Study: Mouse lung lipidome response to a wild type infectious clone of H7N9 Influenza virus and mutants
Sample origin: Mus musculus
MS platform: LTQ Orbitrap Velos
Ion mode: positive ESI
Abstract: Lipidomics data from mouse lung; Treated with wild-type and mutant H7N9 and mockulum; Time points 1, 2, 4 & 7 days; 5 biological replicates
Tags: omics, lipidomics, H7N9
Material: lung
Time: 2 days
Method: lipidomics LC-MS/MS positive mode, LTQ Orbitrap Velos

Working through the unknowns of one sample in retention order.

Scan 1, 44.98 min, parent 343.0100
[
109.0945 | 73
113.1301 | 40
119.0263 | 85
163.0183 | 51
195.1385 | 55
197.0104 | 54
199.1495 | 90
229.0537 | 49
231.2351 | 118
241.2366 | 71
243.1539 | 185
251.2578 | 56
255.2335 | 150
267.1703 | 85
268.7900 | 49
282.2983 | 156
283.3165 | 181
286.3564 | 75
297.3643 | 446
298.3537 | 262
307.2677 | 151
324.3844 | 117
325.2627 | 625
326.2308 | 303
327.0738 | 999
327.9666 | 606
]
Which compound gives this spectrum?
Reads as inorganic or metal-containing ion. A better scan would help confirm this. Estimated probability 0.71.

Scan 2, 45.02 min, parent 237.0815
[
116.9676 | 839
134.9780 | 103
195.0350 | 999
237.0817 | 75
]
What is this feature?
Likely calcium adduct ion: CaC8H21O3S+. Estimated probability 0.93.

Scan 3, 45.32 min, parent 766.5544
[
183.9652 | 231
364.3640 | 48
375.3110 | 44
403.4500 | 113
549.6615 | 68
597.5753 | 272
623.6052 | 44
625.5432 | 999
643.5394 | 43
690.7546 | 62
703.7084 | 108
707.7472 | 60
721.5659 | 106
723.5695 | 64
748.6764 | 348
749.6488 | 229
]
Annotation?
Ion formula probably C40H81NO10P+. A better scan would help confirm this.

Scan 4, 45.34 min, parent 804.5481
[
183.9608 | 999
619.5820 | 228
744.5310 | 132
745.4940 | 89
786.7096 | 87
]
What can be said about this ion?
Ion formula probably C46H79NO8P+. A better scan would help confirm this. Much of the strong signal is not assigned to this ion.

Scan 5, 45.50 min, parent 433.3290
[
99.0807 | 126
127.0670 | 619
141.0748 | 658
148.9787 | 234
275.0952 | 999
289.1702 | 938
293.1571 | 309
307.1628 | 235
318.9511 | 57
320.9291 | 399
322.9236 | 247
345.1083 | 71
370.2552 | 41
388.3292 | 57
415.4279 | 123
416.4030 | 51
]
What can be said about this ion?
Ion formula probably C27H45O4+. A better scan would help confirm this. Much of the strong signal is not assigned to this ion.

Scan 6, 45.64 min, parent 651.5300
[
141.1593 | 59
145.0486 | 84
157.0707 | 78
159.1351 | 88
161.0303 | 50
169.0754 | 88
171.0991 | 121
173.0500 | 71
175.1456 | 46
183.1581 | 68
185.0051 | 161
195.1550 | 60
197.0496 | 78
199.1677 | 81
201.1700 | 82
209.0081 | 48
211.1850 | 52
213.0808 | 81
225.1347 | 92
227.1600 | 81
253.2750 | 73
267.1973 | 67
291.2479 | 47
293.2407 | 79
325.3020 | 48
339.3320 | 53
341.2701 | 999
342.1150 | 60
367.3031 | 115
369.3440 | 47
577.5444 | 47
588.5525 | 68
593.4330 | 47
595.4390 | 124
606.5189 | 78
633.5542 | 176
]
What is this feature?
The ion is C43H71O4+. A better scan would help confirm this.

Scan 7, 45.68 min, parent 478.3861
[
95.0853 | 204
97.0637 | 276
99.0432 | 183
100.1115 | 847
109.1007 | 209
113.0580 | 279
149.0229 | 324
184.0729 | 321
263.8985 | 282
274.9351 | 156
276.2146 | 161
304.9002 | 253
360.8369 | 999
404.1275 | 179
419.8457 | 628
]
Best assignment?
Fragments with one fitting formula: 109.1007 C8H13+, 100.1115 C6H14N+, 95.0853 C7H11+.

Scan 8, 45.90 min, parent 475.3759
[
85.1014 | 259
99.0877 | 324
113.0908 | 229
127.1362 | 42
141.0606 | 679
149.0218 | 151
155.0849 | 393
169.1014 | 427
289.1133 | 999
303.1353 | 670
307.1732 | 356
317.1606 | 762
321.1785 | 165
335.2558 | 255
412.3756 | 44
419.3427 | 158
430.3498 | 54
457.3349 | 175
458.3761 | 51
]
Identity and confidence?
Fragments with one fitting formula: 155.0849 C12H11+, 85.1014 C6H13+.
